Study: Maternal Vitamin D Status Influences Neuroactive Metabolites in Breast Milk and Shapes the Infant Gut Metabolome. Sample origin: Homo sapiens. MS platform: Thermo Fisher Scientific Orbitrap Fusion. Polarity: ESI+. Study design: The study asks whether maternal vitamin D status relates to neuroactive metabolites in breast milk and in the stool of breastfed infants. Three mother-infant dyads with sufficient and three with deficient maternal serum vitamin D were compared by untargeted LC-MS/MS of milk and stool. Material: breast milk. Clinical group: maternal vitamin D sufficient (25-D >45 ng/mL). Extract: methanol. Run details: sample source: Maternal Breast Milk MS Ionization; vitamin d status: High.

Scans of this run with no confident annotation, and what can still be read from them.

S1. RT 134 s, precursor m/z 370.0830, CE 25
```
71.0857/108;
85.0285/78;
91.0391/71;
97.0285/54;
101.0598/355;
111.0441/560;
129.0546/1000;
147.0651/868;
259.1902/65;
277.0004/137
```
Likely magnesium adduct ion: MgC10H20NO12+.

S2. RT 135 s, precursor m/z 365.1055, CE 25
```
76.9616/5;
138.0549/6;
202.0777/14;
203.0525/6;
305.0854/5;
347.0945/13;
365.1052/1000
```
Ion formula C12H22NaO11+; adduct and structure open. This scan alone may not settle the call.

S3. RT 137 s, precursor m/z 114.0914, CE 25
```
67.0543/55 <C5H7+ (loss of CH5NO)>;
68.0496/57 <C4H6N+ (loss of C2H6O)>;
69.0699/81 <C5H9+ (loss of CH3NO)>;
72.9372/46;
79.0543/60 <C6H7+ (loss of H2O + NH3)>;
81.0448/57;
90.9478/60;
91.0575/97;
96.0808/53 <C6H10N+ (loss of H2O)>;
114.0913/1000 <precursor>
```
Ion formula C6H12NO+; adduct and structure open. The spectrum may be mixed.
Chance of each structure: Caprolactam, OC1=NCCCCC1 as [M+H]+ (17%); Leucine, CC(C)CC(N)C(=O)O as [M+H-H2O]+ (5%); Aminocaproic acid, NCCCCCC(=O)O as [M+H-H2O]+ (4%); other (74%)

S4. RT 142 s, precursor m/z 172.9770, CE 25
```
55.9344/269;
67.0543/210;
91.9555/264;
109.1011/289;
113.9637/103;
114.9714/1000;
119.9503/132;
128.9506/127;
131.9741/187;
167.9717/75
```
Likely inorganic or metal-containing ion.

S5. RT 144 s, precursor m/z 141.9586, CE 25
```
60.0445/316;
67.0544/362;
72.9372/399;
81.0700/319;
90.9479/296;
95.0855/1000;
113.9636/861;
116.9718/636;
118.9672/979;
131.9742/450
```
Likely inorganic or metal-containing ion.

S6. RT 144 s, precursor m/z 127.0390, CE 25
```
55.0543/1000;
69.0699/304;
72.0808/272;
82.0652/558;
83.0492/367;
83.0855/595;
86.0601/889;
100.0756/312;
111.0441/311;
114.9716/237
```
Precursor loses CO2 to 83.0492. Low-mass fragments fit 111.0441 C6H7O2+, 83.0492 C5H7O+, 55.0543 C4H7+. Formula: undetermined. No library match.

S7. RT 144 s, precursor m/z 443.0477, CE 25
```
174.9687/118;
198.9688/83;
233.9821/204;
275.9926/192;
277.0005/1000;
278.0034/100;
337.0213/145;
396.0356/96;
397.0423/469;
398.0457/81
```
Precursor loses CH2O2 to 397.0423. Formula: undetermined. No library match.

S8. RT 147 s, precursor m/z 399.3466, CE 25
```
71.0856/533 <C5H11+>;
85.1012/376 <C6H13+>;
101.0596/483 <C5H9O2+>;
111.0440/836 <C6H7O2+>;
129.0545/1000 <C6H9O3+>;
147.0650/793 <C6H11O4+>;
202.0777/349;
255.1958/736 <C15H27O3+>;
273.2063/179 <C15H29O4+>;
386.6904/131
```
Likely formula C24H46O4 ([M+H]+, ion C24H47O4+).
Chance of each structure for C24H46O4 [M+H]+: bis(7-methyloctyl) hexanedioate, CC(C)CCCCCCOC(=O)CCCCC(=O)OCCCCCCC(C)C (21%); bis(3,5,5-trimethylhexyl) hexanedioate, CC(CCOC(=O)CCCCC(=O)OCCC(C)CC(C)(C)C)CC(C)(C)C (5%); other (74%)

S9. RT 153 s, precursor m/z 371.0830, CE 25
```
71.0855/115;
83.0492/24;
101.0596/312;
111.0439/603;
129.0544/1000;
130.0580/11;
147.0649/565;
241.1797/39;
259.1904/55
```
Low-mass fragments fit 129.0544 C6H9O3+, 111.0439 C6H7O2+, 101.0596 C5H9O2+, 71.0855 C5H11+. Ranked ion formulas (unconfirmed): C12H19O13+ (87% of fragment height). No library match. The spectrum may be mixed.

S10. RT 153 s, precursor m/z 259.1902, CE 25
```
55.0542/123 <C4H7+>;
57.0699/137 <C4H9+>;
101.0596/700 <C5H9O2+>;
104.1069/1000;
105.1104/140;
111.0440/647 <C6H7O2+>;
124.9996/125;
129.0546/791 <C6H9O3+>;
147.0650/582 <C6H11O4+>;
202.0777/129
```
Ion formula C14H27O4+; adduct and structure open.

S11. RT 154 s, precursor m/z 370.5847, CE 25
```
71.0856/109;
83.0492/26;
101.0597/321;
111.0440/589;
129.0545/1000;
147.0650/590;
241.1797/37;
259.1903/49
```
Low-mass fragments fit 129.0545 C6H9O3+, 111.0440 C6H7O2+, 101.0597 C5H9O2+, 71.0856 C5H11+. Formula: undetermined. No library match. The spectrum may be mixed.

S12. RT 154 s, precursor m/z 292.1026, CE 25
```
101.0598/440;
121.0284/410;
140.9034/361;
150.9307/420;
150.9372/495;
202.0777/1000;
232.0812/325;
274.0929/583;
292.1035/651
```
Likely formula C11H17NO8 ([M+H]+, ion C11H18NO8+).

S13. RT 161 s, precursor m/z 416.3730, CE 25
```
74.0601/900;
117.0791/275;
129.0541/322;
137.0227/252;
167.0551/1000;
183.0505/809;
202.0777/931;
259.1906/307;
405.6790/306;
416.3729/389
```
Tentative composition C24H50NO4+. This scan alone may not settle the call.

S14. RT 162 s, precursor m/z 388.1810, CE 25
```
71.0856/97 <C5H11+>;
101.0596/191 <C5H9O2+>;
111.0440/412 <C6H7O2+>;
129.0546/1000 <C6H9O3+>;
145.0493/122 <C6H9O4+>;
147.0650/833 <C6H11O4+>;
163.0597/182 <C6H11O5+>;
202.0777/157;
259.1906/204;
388.1815/337 <precursor>
```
Likely formula C14H26O11 ([M+NH4]+, ion C14H30NO11+). Class: Organooxygen compounds.

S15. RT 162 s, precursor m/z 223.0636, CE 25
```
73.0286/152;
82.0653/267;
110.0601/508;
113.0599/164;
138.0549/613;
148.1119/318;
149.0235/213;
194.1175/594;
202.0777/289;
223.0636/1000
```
Low-mass fragments fit 113.0599 C6H9O2+, 110.0601 C6H8NO+, 82.0653 C5H8N+, 73.0286 C3H5O2+. Formula: undetermined. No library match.

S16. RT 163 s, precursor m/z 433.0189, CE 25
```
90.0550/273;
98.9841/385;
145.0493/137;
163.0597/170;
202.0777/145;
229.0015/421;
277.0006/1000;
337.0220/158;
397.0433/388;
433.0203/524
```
Precursor loses HCl to 397.0433. Low-mass fragments fit 90.0550 C3H8NO2+. Formula: undetermined. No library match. The spectrum may be mixed.

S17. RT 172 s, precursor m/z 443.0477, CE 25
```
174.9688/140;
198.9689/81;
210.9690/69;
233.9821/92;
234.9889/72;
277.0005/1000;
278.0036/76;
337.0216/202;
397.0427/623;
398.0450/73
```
Precursor loses CH2O2 to 397.0427. Formula: undetermined. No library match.

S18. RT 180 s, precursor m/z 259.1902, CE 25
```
55.0542/139 <C4H7+>;
57.0700/121 <C4H9+>;
71.0856/164 <C5H11+>;
101.0597/731 <C5H9O2+>;
104.1070/685;
111.0441/718 <C6H7O2+>;
124.9997/135;
129.0546/1000 <C6H9O3+>;
147.0650/649 <C6H11O4+>;
202.0777/126
```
[M+H]+ of C14H26O4; probably Mono(2-ethylhexyl) adipate, CCCCC(CC)COC(=O)CCCCC(=O)O or a near isomer.
Chance of each structure for C14H26O4 [M+H]+: Mono(2-ethylhexyl) adipate, CCCCC(CC)COC(=O)CCCCC(=O)O (20%); Diisobutyl adipate, CC(C)COC(=O)CCCCC(=O)OCC(C)C (4%); other (76%)

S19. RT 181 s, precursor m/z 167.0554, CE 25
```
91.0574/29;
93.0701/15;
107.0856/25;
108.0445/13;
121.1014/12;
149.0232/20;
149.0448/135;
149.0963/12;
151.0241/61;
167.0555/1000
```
Likely siloxane background ion.

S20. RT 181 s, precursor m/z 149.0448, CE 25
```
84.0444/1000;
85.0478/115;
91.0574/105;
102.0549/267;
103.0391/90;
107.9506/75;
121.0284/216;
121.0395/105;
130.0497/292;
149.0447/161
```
Low-mass fragments fit 103.0391 C4H7O3+, 84.0444 C4H6NO+. Possible markers: 84.0444 (glutamate or glutamine fragment). Formula: undetermined. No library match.

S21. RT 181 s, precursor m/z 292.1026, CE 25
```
102.1068/312;
121.0281/674 <C7H5O2+>;
149.0635/309;
167.0337/659 <C8H7O4+>;
186.8788/348;
196.0599/315 <C9H10NO4+ (loss of C2H8O4)>;
197.0444/358 <C9H9O5+ (loss of C2H9NO3)>;
202.0777/1000;
274.0925/798 <C11H16NO7+ (loss of H2O)>;
292.1026/413 <precursor>
```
Likely formula C11H17NO8 ([M+H]+, ion C11H18NO8+).
Chance of each structure: 5-N-Acetyl-2-deoxy-2,3-didehydro-neuraminic acid, CC(=O)NC1C(O)C=C(C(=O)O)OC1C(O)C(O)CO as [M+H]+ (44%); N-acetylneuraminate, CC(=O)NC1C(O)CC(O)(C(=O)O)OC1C(O)C(O)CO as [M+H-H2O]+ (23%); Aceneuramic acid, CC(=O)NC(C(O)CC(=O)C(=O)O)C(O)C(O)C(O)CO as [M+H-H2O]+ (8%); CC(=O)NC(C(O)C(O)CO)C1OC(O)(C(=O)O)CC1O as [M+H-H2O]+ (7%); other (18%)

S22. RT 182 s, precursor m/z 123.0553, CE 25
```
67.0544/18 <C5H7+ (loss of CN2O)>;
79.0542/20;
80.0495/204 <C5H6N+ (loss of HNCO)>;
81.0700/24;
86.9929/11;
95.0492/101;
96.0444/98 <C5H6NO+ (loss of HCN)>;
105.0032/28;
105.0447/29 <C6H5N2+ (loss of H2O)>;
123.0552/1000 <precursor>
```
Likely Nicotinamide, NC(=O)c1cccnc1 (C6H6N2O, [M+H]+). Class: Pyridines and derivatives.
Chance of each structure for C6H6N2O [M+H]+: Nicotinamide, NC(=O)c1cccnc1 (81%); other (19%)

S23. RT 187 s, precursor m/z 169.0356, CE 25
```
70.0402/25;
81.0701/29;
95.0857/26;
98.0350/43 <C3H4N3O+ (loss of C2HNO2)>;
109.0649/56;
123.0806/50;
126.0299/145 <C4H4N3O2+ (loss of HNCO)>;
141.0406/252 <C4H5N4O2+ (loss of CO)>;
152.0092/86;
169.0355/1000 <precursor>
```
[M+H]+ of C5H4N4O3; best candidate, uncertain: Uric acid, O=c1[nH]c(=O)c2[nH]c(O)nc2[nH]1.
Chance of each structure for C5H4N4O3 [M+H]+: Uric acid, O=c1[nH]c(=O)c2[nH]c(O)nc2[nH]1 (60%); 2,4-dihydro-1H-pyrazolo[4,3-d]pyrimidine-3,5,7-trione, O=c1[nH]c(=O)c2[nH][nH]c(=O)c2[nH]1 (16%); 5-amino-3,6-dihydro-[1,3]oxazolo[4,5-d]pyrimidine-2,7-dione, Nc1nc2[nH]c(=O)oc2c(=O)[nH]1 (6%); other (18%)

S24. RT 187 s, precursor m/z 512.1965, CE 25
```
85.0286/147 <C4H5O2+>;
138.0548/275 <C7H8NO2+>;
145.0496/284 <C6H9O4+>;
150.9319/181;
150.9381/117;
163.0601/208 <C6H11O5+>;
168.0654/286 <C8H10NO3+>;
186.0759/180 <C8H12NO4+>;
202.0777/360;
204.0867/1000 <C8H14NO5+>
```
[M+H-H2O]+ of C20H35NO15; probably Glycan Le-X Trisaccharide, CC(=O)NC1C(O)OC(CO)C(OC2OC(CO)C(O)C(O)C2O)C1OC1OC(C)C(O)C(O)C1O or a near isomer. Class: Organooxygen compounds.
Chance of each structure for C20H35NO15 [M+H-H2O]+: Glycan Le-X Trisaccharide, CC(=O)NC1C(O)OC(CO)C(OC2OC(CO)C(O)C(O)C2O)C1OC1OC(C)C(O)C(O)C1O (23%); globo-H, CC(=O)NC1C(O)OC(CO)C(O)C1OC1OC(CO)C(O)C(O)C1OC1OC(C)C(O)C(O)C1O (5%); alpha-Fucp-(1->6)-Galp-(1->4)-GlcpNAc, CC(=O)NC1C(O)OC(CO)C(OC2OC(COC3OC(C)C(O)C(O)C3O)C(O)C(O)C2O)C1O (4%); CC(=O)NC(C=O)C(O)C(OC1OC(CO)C(O)C(O)C1OC1OC(C)C(O)C(O)C1O)C(O)CO (3%); Glycan Le-A Trisaccharide, CC(=O)NC1C(O)OC(CO)C(OC2OC(C)C(O)C(O)C2O)C1OC1OC(CO)C(O)C(O)C1O (3%); other (62%)

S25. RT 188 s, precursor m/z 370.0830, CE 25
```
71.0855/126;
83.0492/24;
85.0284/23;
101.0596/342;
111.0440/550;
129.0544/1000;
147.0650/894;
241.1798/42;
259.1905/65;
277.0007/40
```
Likely magnesium adduct ion: MgC10H20NO12+.

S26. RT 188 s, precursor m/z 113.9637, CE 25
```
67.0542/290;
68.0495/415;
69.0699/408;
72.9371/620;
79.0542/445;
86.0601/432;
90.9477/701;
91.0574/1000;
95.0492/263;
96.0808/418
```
Formula: undetermined. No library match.

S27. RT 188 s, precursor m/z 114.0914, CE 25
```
67.0543/51 <C5H7+ (loss of CH5NO)>;
68.0495/53 <C4H6N+ (loss of C2H6O)>;
69.0700/88 <C5H9+ (loss of CH3NO)>;
72.9371/45;
79.0544/48 <C6H7+ (loss of H2O + NH3)>;
86.0601/53 <C4H8NO+ (loss of C2H4)>;
90.9477/84;
91.0574/136;
96.0807/36 <C6H10N+ (loss of H2O)>;
114.0913/1000 <precursor>
```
Likely formula C6H11NO ([M+H]+, ion C6H12NO+). The spectrum may be mixed.
Chance of each structure: Caprolactam, OC1=NCCCCC1 as [M+H]+ (18%); Leucine, CC(C)CC(N)C(=O)O as [M+H-H2O]+ (5%); Aminocaproic acid, NCCCCCC(=O)O as [M+H-H2O]+ (4%); other (73%)

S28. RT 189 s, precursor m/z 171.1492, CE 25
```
55.0543/228 <C4H7+>;
69.0700/192 <C5H9+>;
72.0444/456 <C3H6NO+ (loss of C6H13N)>;
83.0856/261 <C6H11+ (loss of C3H8N2O)>;
89.0710/593 <C3H9N2O+ (loss of C6H10)>;
111.0440/249;
135.1166/161;
153.0035/168;
153.1275/196;
171.1492/1000 <precursor>
```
Tentative composition C9H19N2O+. The spectrum may be mixed.
Chance of each structure for C9H18N2O [M+H]+: 3-Cyclohexyl-1,1-dimethylurea, CN(C)C(=O)NC1CCCCC1 (11%); other (89%)

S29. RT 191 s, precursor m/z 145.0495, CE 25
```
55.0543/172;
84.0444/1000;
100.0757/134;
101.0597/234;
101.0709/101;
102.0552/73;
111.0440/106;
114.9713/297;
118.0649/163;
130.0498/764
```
Ion formula C6H9O4+; adduct and structure open. This scan alone may not settle the call. Some main peaks are unassigned, so the spectrum may be mixed.

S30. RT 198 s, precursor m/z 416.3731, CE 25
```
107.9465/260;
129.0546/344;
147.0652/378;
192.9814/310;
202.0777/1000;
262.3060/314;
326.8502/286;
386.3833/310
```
Tentative composition C24H50NO4+.

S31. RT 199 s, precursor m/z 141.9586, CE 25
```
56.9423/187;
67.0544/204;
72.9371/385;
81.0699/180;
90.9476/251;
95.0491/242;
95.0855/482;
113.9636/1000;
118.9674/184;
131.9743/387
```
Likely inorganic or metal-containing ion.

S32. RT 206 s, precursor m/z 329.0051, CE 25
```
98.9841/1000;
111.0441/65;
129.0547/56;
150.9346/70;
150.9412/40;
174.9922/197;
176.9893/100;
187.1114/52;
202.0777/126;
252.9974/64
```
Tentative composition C9H19Cl3O4P+. What was isolated is the M+2 isotope of that ion.

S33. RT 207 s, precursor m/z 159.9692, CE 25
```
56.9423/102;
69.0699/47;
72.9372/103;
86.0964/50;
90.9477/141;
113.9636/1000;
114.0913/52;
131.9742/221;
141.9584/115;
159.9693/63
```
Likely inorganic or metal-containing ion.

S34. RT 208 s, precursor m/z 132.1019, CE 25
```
69.0700/22;
72.0444/15;
72.9372/60;
86.0600/19;
86.0964/1000 <C5H12N+ (loss of CH2O2)>;
90.9477/69;
108.9582/14;
113.9636/55;
132.1019/83 <precursor>
```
[M+H]+ of C6H13NO2; a weak lead is Isoleucine, CCC(C)C(N)C(=O)O or something close to it.
Chance of each structure for C6H13NO2 [M+H]+: Isoleucine, CCC(C)C(N)C(=O)O (61%); Leucine, CC(C)CC(N)C(=O)O (6%); other (33%)
